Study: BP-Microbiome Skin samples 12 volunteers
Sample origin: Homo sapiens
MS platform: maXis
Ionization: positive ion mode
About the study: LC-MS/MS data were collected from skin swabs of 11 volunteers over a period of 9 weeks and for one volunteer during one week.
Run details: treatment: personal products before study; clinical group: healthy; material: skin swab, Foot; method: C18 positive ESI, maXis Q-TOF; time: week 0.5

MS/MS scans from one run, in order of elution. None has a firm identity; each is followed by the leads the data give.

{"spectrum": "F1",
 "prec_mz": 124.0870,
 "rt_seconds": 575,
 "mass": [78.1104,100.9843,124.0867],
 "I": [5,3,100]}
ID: Tentative composition C6H10N3+. A better scan would help confirm this.

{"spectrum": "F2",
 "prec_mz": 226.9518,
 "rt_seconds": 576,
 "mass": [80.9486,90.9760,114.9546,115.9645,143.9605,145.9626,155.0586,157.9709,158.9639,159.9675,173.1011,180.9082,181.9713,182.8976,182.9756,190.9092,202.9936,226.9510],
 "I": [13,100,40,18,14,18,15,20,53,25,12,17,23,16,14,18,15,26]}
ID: Likely salt cluster ion: C3HO4F3Na3+. A better scan would help confirm this.

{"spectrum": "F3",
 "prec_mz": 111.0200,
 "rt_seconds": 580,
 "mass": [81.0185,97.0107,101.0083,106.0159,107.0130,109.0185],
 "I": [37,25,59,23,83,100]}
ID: Tentative composition C2H8O3P+. A better scan would help confirm this. Much of the strong signal is not assigned to this ion.
